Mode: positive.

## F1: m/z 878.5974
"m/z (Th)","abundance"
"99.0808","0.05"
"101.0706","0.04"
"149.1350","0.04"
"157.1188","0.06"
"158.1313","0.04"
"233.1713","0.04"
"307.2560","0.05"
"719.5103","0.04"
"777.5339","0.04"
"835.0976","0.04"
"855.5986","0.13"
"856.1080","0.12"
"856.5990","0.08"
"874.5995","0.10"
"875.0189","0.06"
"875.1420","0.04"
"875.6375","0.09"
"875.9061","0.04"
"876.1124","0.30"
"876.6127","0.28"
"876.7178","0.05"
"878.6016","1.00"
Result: Low-mass fragments fit 101.0706 C4H9N2O+, 99.0808 C6H11O+. tR 599 s.

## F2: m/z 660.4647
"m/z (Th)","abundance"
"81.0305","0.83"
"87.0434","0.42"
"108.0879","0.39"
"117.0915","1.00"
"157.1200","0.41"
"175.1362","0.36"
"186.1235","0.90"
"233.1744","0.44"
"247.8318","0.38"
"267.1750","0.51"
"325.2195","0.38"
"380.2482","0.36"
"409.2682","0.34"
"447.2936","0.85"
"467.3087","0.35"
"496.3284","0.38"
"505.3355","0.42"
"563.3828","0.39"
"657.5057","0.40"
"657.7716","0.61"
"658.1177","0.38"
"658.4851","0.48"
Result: Low-mass fragments fit 117.0915 C6H13O2+, 87.0434 C4H7O2+. tR 599 s.

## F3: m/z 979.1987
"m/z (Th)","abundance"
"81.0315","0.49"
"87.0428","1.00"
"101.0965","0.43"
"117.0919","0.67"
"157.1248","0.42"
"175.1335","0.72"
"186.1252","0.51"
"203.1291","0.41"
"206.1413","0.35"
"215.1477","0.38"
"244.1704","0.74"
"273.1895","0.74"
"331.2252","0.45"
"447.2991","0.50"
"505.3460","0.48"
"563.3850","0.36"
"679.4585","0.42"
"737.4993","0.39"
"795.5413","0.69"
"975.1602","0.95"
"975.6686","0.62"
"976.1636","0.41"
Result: Low-mass fragments fit 101.0965 C6H13O+. tR 601 s.

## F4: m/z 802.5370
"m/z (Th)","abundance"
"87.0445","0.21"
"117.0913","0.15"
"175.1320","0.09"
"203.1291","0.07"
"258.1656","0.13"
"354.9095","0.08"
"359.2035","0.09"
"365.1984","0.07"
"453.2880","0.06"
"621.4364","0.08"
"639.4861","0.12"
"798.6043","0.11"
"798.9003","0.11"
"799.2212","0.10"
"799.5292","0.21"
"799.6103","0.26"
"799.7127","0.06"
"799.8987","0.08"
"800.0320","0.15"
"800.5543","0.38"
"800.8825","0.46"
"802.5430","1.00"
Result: Low-mass fragments fit 117.0913 C6H13O2+, 87.0445 C4H7O2+. tR 603 s.

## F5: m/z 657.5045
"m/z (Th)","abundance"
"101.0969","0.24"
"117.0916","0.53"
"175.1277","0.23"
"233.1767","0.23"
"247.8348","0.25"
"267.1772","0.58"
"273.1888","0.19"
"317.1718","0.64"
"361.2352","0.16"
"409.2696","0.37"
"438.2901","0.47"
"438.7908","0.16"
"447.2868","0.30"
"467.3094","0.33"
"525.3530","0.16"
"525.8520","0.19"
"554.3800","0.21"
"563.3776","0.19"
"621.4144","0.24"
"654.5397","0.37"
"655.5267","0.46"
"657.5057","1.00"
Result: Low-mass fragments fit 117.0916 C6H13O2+, 101.0969 C6H13O+. tR 603 s.

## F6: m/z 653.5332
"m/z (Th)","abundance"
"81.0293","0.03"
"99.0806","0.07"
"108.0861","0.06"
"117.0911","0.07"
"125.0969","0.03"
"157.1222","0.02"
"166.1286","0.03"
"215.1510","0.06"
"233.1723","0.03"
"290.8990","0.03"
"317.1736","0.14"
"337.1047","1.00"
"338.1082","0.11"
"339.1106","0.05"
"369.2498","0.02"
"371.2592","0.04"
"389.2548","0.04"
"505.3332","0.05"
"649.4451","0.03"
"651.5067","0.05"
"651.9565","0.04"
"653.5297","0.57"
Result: Low-mass fragments fit 117.0911 C6H13O2+, 99.0806 C6H11O+. tR 606 s.

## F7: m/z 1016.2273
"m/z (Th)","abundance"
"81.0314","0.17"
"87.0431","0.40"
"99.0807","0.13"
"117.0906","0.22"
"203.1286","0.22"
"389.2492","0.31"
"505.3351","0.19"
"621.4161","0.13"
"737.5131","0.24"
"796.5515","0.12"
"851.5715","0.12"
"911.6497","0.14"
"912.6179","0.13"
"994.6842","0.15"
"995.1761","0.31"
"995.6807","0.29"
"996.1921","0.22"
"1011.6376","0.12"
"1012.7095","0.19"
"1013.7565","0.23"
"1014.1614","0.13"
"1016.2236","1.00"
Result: Low-mass fragments fit 99.0807 C6H11O+, 87.0431 C4H7O2+. tR 611 s.

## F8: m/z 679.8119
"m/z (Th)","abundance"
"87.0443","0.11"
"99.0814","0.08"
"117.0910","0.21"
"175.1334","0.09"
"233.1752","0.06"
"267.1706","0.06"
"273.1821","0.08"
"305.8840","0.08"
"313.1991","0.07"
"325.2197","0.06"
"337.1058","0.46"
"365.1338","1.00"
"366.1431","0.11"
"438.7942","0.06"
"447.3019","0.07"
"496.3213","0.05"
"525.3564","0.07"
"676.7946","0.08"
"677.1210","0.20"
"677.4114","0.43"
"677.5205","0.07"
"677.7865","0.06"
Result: Low-mass fragments fit 117.0910 C6H13O2+, 87.0443 C4H7O2+. tR 611 s.

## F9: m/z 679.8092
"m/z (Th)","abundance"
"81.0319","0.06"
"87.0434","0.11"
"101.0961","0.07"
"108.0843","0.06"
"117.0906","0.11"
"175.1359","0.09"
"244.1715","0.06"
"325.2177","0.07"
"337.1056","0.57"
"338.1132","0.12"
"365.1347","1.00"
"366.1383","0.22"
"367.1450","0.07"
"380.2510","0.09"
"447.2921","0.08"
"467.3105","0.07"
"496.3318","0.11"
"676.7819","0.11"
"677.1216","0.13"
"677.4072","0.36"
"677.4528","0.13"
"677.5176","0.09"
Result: Low-mass fragments fit 101.0961 C6H13O+, 87.0434 C4H7O2+. tR 612 s.

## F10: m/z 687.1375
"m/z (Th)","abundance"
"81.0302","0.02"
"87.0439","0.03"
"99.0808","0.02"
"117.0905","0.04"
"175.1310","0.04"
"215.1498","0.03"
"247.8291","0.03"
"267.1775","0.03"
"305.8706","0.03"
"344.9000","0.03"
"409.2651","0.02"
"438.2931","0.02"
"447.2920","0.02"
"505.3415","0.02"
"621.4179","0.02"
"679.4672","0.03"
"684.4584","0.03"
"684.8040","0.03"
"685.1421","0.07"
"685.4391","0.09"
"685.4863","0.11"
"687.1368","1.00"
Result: Low-mass fragments fit 99.0808 C6H11O+, 87.0439 C4H7O2+. tR 613 s.

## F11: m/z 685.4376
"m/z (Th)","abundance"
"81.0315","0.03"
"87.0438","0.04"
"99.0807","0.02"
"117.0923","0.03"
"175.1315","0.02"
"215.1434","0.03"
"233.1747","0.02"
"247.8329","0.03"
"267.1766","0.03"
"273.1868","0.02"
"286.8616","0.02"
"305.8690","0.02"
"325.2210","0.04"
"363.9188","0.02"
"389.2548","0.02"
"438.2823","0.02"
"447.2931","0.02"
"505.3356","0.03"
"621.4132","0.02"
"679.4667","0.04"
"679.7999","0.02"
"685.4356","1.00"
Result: Ion formula probably C42H63NaO4P+. Another ion of the same compound would help confirm this. tR 615 s.

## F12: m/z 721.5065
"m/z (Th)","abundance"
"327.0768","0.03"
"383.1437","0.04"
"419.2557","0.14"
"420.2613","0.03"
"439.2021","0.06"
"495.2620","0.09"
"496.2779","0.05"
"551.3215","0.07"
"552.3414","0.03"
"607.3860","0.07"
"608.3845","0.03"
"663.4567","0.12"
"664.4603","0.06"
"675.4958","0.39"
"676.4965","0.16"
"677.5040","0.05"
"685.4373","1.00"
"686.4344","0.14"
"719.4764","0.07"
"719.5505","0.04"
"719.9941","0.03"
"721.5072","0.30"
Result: Ion formula probably C44H70N2O4P+. Another ion of the same compound would help confirm this. Some main peaks are unassigned, so the spectrum may be mixed. tR 615 s.

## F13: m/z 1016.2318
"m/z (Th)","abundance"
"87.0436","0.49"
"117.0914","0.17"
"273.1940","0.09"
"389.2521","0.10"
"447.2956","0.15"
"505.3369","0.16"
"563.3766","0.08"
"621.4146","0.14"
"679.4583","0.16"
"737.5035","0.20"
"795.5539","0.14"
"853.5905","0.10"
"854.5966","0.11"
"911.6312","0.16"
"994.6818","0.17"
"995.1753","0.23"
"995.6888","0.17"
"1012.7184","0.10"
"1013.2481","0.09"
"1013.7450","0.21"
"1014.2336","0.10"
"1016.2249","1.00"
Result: Low-mass fragments fit 117.0914 C6H13O2+, 87.0436 C4H7O2+. tR 615 s.

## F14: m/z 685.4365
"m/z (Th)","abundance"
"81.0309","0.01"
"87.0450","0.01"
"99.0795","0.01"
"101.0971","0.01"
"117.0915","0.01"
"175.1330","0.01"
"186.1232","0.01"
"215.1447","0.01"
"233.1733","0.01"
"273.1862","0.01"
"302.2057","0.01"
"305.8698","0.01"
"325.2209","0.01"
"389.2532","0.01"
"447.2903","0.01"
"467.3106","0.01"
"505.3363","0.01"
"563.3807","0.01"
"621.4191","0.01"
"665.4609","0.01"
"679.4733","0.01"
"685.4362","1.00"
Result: Ion formula probably C42H63NaO4P+. Another ion of the same compound would help confirm this. tR 615 s.

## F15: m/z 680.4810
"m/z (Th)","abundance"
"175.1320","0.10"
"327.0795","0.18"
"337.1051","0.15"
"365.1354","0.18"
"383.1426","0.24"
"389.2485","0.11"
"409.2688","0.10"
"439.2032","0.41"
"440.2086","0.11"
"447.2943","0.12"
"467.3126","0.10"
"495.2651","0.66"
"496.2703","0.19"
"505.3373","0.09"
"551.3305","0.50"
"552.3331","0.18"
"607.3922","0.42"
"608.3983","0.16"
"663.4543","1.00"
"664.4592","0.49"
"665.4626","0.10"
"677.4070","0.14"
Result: [M+NH4]+ of C42H63O4P, probably Tris(2,4-di-tert-butylphenyl)phosphate, CC(C)(C)c1ccc(OP(=O)(Oc2ccc(C(C)(C)C)cc2C(C)(C)C)Oc2ccc(C(C)(C)C)cc2C(C)(C)C)c(C(C)(C)C)c1. Likely class: Organic phosphoric acids and derivatives. tR 617 s.
Ranked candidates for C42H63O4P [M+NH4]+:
  Tris(2,4-di-tert-butylphenyl)phosphate, CC(C)(C)c1ccc(OP(=O)(Oc2ccc(C(C)(C)C)cc2C(C)(C)C)Oc2ccc(C(C)(C)C)cc2C(C)(C)C)c(C(C)(C)C)c1: 0.77
  something else: 0.23
Assigned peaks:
  m/z 439.2032 C26H32O4P+
  m/z 495.2651 C30H40O4P+
  m/z 551.3305 C34H48O4P+
  m/z 607.3922 C38H56O4P+ loss of C4H11N
  m/z 663.4543 C42H64O4P+ loss of NH3

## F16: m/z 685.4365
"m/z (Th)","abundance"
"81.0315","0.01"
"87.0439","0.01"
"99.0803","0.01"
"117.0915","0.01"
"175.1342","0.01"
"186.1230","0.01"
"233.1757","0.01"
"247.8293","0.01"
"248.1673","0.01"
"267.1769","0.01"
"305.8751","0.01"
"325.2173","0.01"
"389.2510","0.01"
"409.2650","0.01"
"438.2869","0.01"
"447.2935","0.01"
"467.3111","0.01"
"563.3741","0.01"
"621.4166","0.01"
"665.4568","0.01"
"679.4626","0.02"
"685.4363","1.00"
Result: Ion formula probably C42H63NaO4P+. Another ion of the same compound would help confirm this. tR 617 s.

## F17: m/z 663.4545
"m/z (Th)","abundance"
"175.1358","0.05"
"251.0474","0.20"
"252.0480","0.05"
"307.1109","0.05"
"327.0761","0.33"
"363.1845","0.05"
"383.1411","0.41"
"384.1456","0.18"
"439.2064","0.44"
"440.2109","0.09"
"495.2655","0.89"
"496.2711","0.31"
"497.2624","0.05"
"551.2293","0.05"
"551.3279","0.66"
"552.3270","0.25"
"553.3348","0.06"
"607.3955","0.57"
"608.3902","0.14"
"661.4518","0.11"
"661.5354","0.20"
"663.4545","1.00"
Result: [M+H]+ of C42H63O4P, probably Tris(2,4-di-tert-butylphenyl)phosphate, CC(C)(C)c1ccc(OP(=O)(Oc2ccc(C(C)(C)C)cc2C(C)(C)C)Oc2ccc(C(C)(C)C)cc2C(C)(C)C)c(C(C)(C)C)c1. Likely class: Organic phosphoric acids and derivatives. tR 617 s.
Ranked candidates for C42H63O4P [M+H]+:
  Tris(2,4-di-tert-butylphenyl)phosphate, CC(C)(C)c1ccc(OP(=O)(Oc2ccc(C(C)(C)C)cc2C(C)(C)C)Oc2ccc(C(C)(C)C)cc2C(C)(C)C)c(C(C)(C)C)c1: 0.81
  something else: 0.19
Assigned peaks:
  m/z 307.1109 C23H15O+
  m/z 327.0761 C18H16O4P+
  m/z 383.1411 C22H24O4P+
  m/z 495.2655 C30H40O4P+
  m/z 551.3279 C34H48O4P+
  m/z 663.4545 precursor

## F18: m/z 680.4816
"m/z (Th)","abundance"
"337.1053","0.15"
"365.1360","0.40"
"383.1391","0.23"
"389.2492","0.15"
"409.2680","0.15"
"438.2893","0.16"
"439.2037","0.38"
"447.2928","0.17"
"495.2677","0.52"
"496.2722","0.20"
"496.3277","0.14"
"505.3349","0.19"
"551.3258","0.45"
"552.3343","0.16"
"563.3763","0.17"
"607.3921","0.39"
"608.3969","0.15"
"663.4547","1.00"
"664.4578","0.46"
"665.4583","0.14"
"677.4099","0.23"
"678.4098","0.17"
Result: [M+NH4]+ of C42H63O4P, probably Tris(2,4-di-tert-butylphenyl)phosphate, CC(C)(C)c1ccc(OP(=O)(Oc2ccc(C(C)(C)C)cc2C(C)(C)C)Oc2ccc(C(C)(C)C)cc2C(C)(C)C)c(C(C)(C)C)c1. Likely class: Organic phosphoric acids and derivatives. tR 617 s.
Ranked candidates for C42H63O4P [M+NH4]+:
  Tris(2,4-di-tert-butylphenyl)phosphate, CC(C)(C)c1ccc(OP(=O)(Oc2ccc(C(C)(C)C)cc2C(C)(C)C)Oc2ccc(C(C)(C)C)cc2C(C)(C)C)c(C(C)(C)C)c1: 0.79
  something else: 0.21
Assigned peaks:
  m/z 383.1391 C22H24O4P+
  m/z 439.2037 C26H32O4P+
  m/z 495.2677 C30H40O4P+
  m/z 551.3258 C34H48O4P+
  m/z 552.3343 C34H49O4P+•
  m/z 607.3921 C38H56O4P+ loss of C4H11N
  m/z 663.4547 C42H64O4P+ loss of NH3

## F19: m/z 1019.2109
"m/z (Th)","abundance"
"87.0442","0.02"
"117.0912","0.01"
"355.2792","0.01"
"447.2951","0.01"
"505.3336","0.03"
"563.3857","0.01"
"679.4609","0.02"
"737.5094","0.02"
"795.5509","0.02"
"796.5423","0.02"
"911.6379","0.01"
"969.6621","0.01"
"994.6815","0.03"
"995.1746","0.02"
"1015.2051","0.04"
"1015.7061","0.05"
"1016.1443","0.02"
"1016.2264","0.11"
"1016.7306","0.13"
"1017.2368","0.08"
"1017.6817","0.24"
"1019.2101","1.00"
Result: Low-mass fragments fit 117.0912 C6H13O2+, 87.0442 C4H7O2+. tR 618 s.

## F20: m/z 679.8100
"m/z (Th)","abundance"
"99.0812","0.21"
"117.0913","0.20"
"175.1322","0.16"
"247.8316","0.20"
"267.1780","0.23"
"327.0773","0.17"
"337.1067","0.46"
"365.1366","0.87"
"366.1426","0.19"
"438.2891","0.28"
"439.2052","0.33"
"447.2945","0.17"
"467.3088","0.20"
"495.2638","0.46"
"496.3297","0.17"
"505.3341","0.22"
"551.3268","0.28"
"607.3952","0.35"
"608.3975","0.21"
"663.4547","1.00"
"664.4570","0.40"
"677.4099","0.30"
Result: Low-mass fragments fit 117.0913 C6H13O2+, 99.0812 C6H11O+. tR 618 s.

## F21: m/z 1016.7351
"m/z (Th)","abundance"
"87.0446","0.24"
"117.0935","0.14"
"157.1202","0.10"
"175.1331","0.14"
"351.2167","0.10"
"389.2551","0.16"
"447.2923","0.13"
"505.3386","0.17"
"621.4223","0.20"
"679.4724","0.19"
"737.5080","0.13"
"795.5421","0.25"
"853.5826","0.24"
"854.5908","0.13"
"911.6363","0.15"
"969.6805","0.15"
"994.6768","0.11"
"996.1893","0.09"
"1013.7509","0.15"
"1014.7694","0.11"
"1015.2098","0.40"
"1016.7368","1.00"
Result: Low-mass fragments fit 87.0446 C4H7O2+. tR 618 s.

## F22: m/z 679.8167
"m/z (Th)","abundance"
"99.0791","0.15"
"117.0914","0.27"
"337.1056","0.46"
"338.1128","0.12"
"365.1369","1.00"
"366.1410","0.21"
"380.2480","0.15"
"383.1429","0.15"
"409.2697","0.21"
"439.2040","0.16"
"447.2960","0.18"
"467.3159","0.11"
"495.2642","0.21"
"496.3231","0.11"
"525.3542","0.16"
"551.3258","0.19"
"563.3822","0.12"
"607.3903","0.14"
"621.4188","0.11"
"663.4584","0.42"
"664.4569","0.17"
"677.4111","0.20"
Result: Low-mass fragments fit 117.0914 C6H13O2+. tR 619 s.

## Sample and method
Sample origin: Homo sapiens
Acquired on: maXis
Preparation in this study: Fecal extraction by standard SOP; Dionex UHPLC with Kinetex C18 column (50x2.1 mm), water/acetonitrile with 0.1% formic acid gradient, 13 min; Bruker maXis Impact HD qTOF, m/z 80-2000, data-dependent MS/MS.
Material: feces
Data set: Danone fermentation study
Tags: fecal, fermentation, fermented foods
